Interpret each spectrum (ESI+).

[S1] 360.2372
  57.070/4
  67.054/3
  71.085/3
  74.096/10 (C4H12N+)
  81.070/12 (C6H9+)
  84.081/4 (C5H10N+)
  95.086/5 (C7H11+)
  109.101/4
  116.107/100 (C6H14NO+)
  123.116/25 (C9H15+)
  176.092/3
  177.086/3
  187.148/3
  208.095/4
  216.123/22 (C10H18NO4+)
  278.050/41
  319.076/19
  333.049/4
  337.086/12
  337.203/4
  343.226/3
  360.238/72 (C18H34NO6+ (precursor))
Annotation: C18H34NO6+; most likely C18H33NO6 as [M+H]+. No structure assigned. This scan alone may not settle the call. Observed at 85 s.

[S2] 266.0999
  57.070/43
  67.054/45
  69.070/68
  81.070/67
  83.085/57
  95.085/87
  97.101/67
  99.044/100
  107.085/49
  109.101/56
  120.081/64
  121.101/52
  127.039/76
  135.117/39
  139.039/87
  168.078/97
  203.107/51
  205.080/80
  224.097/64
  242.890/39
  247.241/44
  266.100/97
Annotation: By mass alone: 139.039 C7H7O3+, 127.039 C6H7O3+, 121.101 C9H13+, 120.081 C8H10N+, 109.101 C8H13+, 107.085 C8H11+, 99.044 C5H7O2+, 97.101 C7H13+, 95.085 C7H11+, 83.085 C6H11+, 81.070 C6H9+, 69.070 C5H9+, 67.054 C5H7+, 57.070 C4H9+. Observed at 92 s.

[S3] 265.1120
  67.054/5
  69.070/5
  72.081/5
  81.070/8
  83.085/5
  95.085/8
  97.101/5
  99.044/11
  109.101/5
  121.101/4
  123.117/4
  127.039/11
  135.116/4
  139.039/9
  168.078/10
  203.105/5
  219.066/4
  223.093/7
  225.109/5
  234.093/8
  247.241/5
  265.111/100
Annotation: By mass alone: 123.117 C9H15+, 109.101 C8H13+, 99.044 C5H7O2+, 97.101 C7H13+, 95.085 C7H11+, 83.085 C6H11+, 81.070 C6H9+, 72.081 C4H10N+, 69.070 C5H9+, 67.054 C5H7+. Observed at 112 s.

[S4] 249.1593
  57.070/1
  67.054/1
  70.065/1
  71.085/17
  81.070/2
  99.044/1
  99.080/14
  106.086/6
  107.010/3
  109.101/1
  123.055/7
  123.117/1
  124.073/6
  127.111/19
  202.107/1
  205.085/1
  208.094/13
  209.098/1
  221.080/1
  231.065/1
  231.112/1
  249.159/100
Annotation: By mass alone: 127.111 C8H15O+, 123.117 C9H15+, 123.055 C6H7N2O+, 99.080 C6H11O+, 81.070 C6H9+, 71.085 C5H11+, 70.065 C4H8N+, 67.054 C5H7+. Ranked ion formulas (unconfirmed): C14H21N2O2+ (score 0.24, explains 65%). Observed at 166 s.

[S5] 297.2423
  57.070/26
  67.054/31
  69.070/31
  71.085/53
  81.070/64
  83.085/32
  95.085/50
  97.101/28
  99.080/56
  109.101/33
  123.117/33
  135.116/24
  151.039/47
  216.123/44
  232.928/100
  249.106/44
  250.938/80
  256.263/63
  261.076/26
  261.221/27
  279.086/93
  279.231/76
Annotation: Losses from the precursor: H2O to 279.231, 2 H2O to 261.221. By mass alone: 135.116 C10H15+, 123.117 C9H15+, 109.101 C8H13+, 99.080 C6H11O+, 97.101 C7H13+, 95.085 C7H11+, 83.085 C6H11+, 81.070 C6H9+, 71.085 C5H11+, 69.070 C5H9+, 67.054 C5H7+, 57.070 C4H9+. Observed at 174 s.

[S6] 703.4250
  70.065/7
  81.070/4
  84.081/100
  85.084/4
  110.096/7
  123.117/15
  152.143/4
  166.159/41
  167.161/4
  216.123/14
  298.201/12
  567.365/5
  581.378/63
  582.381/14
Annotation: By mass alone: 166.159 C11H20N+, 123.117 C9H15+, 110.096 C7H12N+, 84.081 C5H10N+, 70.065 C4H8N+. Observed at 182 s.

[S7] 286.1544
  70.065/21 (C4H8N+)
  98.060/11 (C5H8NO+)
  113.059/5 (C6H9O2+)
  120.080/52 (C8H10N+)
  121.084/2
  163.072/6
  189.091/3
  217.086/2
  217.133/4 (C13H17N2O+)
  235.096/3
  245.128/100 (C14H17N2O2+)
  246.131/9
  267.112/3
Annotation: Ion formula probably C16H20N3O2+. Observed at 187 s.

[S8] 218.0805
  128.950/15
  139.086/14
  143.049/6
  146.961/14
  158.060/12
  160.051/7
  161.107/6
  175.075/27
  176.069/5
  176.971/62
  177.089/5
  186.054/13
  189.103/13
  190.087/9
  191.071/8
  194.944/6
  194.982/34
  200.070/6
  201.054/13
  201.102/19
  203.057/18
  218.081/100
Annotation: The ion is C12H12NO3+. This scan alone may not settle the call. Observed at 197 s.

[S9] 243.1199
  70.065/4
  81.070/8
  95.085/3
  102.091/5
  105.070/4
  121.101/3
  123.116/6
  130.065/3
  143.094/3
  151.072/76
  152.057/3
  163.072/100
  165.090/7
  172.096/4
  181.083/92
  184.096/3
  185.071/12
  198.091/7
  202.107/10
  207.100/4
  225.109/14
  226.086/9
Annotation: Losses from the precursor: H2O to 225.109. By mass alone: 102.091 C5H12NO+, 81.070 C6H9+. Ranked ion formulas (unconfirmed): C10H20NaO5+ (score 0.11, explains 62%). Observed at 202 s.

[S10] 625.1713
  175.075/6 (C11H11O2+)
  205.047/62 (C9H10NaO4+)
  217.085/27 (C13H13O3+)
  277.065/11
  287.074/12 (C10H16NaO8+)
  295.030/30
  313.042/23
  323.050/10
  324.053/10
  325.055/8 (C14H13O9+)
  331.013/7 (C8H11O14+)
  331.054/8
  339.021/10
  361.088/44 (C16H18NaO8+)
  403.099/51 (C18H20NaO9+)
  421.109/100 (C18H22NaO10+)
  422.114/12
  429.152/7 (C21H26NaO8+)
  563.054/21
  581.065/26
  607.049/7
  625.173/85 (C26H34NaO16+ (precursor))
Annotation: C26H34NaO16+; most likely C26H34O16 as [M+Na]+. No structure assigned. This scan alone may not settle the call. Observed at 210 s.

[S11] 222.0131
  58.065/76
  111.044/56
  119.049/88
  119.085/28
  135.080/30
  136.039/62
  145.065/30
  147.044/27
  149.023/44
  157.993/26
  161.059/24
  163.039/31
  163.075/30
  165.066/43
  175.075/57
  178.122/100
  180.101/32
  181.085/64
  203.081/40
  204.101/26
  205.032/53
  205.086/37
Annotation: Not annotated. Observed at 222 s.

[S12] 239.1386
  125.023/4
  125.059/3
  139.039/3
  139.075/2
  142.050/4 (C6H8NO3+)
  153.091/10 (C9H13O2+)
  163.072/26
  177.088/4
  180.101/3
  181.085/6 (C10H13O3+)
  198.112/100 (C10H16NO3+)
  199.115/6
Annotation: Ion formula probably C12H19N2O3+. Observed at 224 s.

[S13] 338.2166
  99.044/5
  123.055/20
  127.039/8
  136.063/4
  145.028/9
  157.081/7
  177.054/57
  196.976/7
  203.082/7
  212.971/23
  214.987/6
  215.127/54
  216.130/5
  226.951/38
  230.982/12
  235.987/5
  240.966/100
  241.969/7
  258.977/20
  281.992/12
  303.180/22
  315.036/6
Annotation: Losses from the precursor: H2O + NH3 to 303.180. By mass alone: 127.039 C6H7O3+, 123.055 C6H7N2O+, 99.044 C5H7O2+. Observed at 235 s.

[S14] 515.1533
  109.028/4 (C6H5O2+)
  127.039/4
  145.028/15 (C9H5O2+)
  177.054/100 (C10H9O3+)
  178.058/6
  303.086/7 (C16H15O6+)
Annotation: C26H27O11+; most likely C26H26O11 as [M+H]+. No structure assigned. Class: Cinnamic acids and derivatives. Observed at 246 s.
Possible structures for C26H28O12 [M+H-H2O]+ (probability): COc1cc(C=CC(=O)OC2C(O)C(O)C(O)C(OC(=O)C=Cc3ccc(O)c(OC)c3)C2O)ccc1O, p=0.09; COc1cc(C=CC(=O)OC2C(O)C(O)C(OC(=O)C=Cc3ccc(O)c(OC)c3)C(O)C2O)ccc1O, p=0.06; other, p=0.85

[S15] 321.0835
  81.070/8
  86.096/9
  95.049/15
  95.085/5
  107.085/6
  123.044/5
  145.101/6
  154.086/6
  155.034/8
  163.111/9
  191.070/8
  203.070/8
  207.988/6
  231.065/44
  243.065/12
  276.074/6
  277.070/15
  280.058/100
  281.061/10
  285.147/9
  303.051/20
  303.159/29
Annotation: By mass alone: 155.034 C7H7O4+, 154.086 C8H12NO2+, 123.044 C7H7O2+, 107.085 C8H11+, 95.085 C7H11+, 95.049 C6H7O+, 86.096 C5H12N+, 81.070 C6H9+. Ranked ion formulas (unconfirmed): C11H18N2O7P+ (score 0.25, explains 81%). Observed at 258 s.

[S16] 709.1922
  137.059/8 (C8H9O2+)
  161.059/3
  177.054/12 (C10H9O3+)
  203.070/2
  217.046/10 (C10H10NaO4+)
  272.079/3
  329.083/25 (C12H18NaO9+)
  336.002/3
  337.158/2
  361.091/3
  371.094/2
  392.066/12
  403.099/100 (C18H20NaO9+)
  404.101/12
  413.209/13
  421.109/21 (C18H22NaO10+)
  448.127/8
  449.132/3
  512.185/2
  538.147/2
  556.160/3
  709.192/57 (C30H38NaO18+ (precursor))
Annotation: Tentatively COc1cc(C=CC(=O)OC2C(O)C(CO)OC2(COC(C)=O)OC2OC(COC(C)=O)C(O)C(OC(C)=O)C2OC(C)=O)ccc1O or a related isomer (C30H38O18, [M+Na]+). Class: Carboxylic acids and derivatives. Observed at 265 s.
Possible structures for C30H38O18 [M+Na]+ (probability): COc1cc(C=CC(=O)OCC2OC(COC(C)=O)(OC3OC(COC(C)=O)C(OC(C)=O)C(OC(C)=O)C3O)C(O)C2O)ccc1O (in silico), p=0.11; COc1cc(C=CC(=O)OC2C(O)C(CO)OC2(COC(C)=O)OC2OC(COC(C)=O)C(O)C(OC(C)=O)C2OC(C)=O)ccc1O, p=0.08; COc1cc(C=CC(=O)OCC2OC(COC(C)=O)(OC3OC(COC(C)=O)C(OC(C)=O)C(O)C3OC(C)=O)C(O)C2O)ccc1O, p=0.08; other, p=0.73

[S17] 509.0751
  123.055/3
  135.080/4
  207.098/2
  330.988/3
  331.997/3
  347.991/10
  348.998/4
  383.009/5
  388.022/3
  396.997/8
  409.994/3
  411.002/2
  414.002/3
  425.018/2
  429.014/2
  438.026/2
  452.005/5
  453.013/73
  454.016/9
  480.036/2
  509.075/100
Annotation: Losses from the precursor: C4H8 to 453.013. By mass alone: 135.080 C9H11O+. Observed at 270 s.

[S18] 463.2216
  58.065/1 (C3H8N+)
  85.065/1 (C5H9O+)
  106.029/1 (C6H4NO+)
  107.049/2 (C7H7O+)
  113.060/1 (C6H9O2+)
  119.085/1 (C9H11+)
  123.055/22 (C6H7N2O+)
  133.065/1 (C9H9O+)
  135.080/11 (C9H11O+)
  136.063/5 (C7H8N2O+•)
  147.080/1 (C10H11O+)
  161.096/3 (C11H13O+)
  167.057/1
  173.096/2 (C12H13O+)
  179.081/4 (C9H11N2O2+)
  191.106/20 (C12H15O2+)
  192.110/1
  409.274/1
  417.240/1
  427.283/1
  445.294/2
  463.222/100 (C27H31N2O5+ (precursor))
Annotation: C27H31N2O5+; most likely C27H31N2O5 as [M]+. No structure assigned. Class: Benzene and substituted derivatives. Observed at 275 s.
Possible structures for C27H31N2O5 [M]+ (probability): CC(C)(c1ccc(OCC(O)C[n+]2cccc(C(N)=O)c2)cc1)c1ccc(OCC2CO2)cc1 (in silico), p=0.13; other, p=0.87

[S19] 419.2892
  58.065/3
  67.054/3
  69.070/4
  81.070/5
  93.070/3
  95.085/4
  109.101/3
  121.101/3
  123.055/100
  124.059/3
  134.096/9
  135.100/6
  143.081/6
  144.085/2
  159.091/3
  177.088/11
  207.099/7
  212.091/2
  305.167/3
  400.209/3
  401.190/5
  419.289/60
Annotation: By mass alone: 143.081 C6H11N2O2+, 134.096 C9H12N+, 123.055 C6H7N2O+, 81.070 C6H9+. Observed at 282 s.

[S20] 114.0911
  67.054/1 (C5H7+)
  68.049/1 (C4H6N+)
  69.033/12 (C4H5O+)
  69.070/5 (C5H9+)
  70.037/1
  70.065/1 (C4H8N+)
  71.085/1 (C5H11+)
  72.081/1 (C4H10N+)
  72.937/1
  79.054/5 (C6H7+)
  86.096/1 (C5H12N+)
  96.081/5 (C6H10N+)
  97.065/2 (C6H9O+)
  114.091/100 (C6H12NO+ (precursor))
Annotation: Likely Caprolactam, OC1=NCCCCC1 (C6H11NO, [M+H]+). Observed at 305 s.
Possible structures (probability): Caprolactam, OC1=NCCCCC1 as [M+H]+, p=0.75; Aminocaproic acid, NCCCCCC(=O)O as [M+H-H2O]+, p=0.08; other, p=0.17

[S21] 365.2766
  81.070/4 (C6H9+)
  88.076/5 (C4H10NO+)
  95.085/4 (C7H11+)
  109.101/4 (C8H13+)
  119.086/3 (C9H11+)
  121.101/4 (C9H13+)
  123.044/4 (C7H7O2+)
  126.052/37 (C4H9NNaO2+)
  133.101/3 (C10H13+)
  168.101/7 (C9H14NO2+)
  189.164/4 (C14H21+)
  192.102/6
  198.112/19 (C10H16NO3+)
  240.232/20 (C15H30NO+)
  262.214/33 (C15H29NNaO+)
  306.205/18
  307.271/42 (C17H36N2NaO+)
  308.275/5
  325.139/5
  329.210/9
  347.221/7
  365.275/100 (C19H38N2NaO3+ (precursor))
Annotation: Likely Lauramidopropyl betaine, CCCCCCCCCCCC(=O)NCCC[N+](C)(C)CC(=O)[O-] or a close isomer (C19H38N2O3, [M+Na]+). Observed at 309 s.
Possible structures for C19H38N2O3 [M+Na]+ (probability): Lauramidopropyl betaine, CCCCCCCCCCCC(=O)NCCC[N+](C)(C)CC(=O)[O-], p=0.79; other, p=0.21

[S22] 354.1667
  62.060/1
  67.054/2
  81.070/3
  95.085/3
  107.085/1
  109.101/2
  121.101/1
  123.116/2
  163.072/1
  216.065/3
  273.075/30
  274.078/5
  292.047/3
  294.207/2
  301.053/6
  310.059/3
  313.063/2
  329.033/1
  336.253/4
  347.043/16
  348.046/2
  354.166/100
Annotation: Ion formula probably C19H25NNaO4+. Observed at 325 s.

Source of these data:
Mass spectrometer: Q Exactive
Method: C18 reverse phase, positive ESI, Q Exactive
Run type: blank
Study: Chemical and Genetic Fungal Diversity
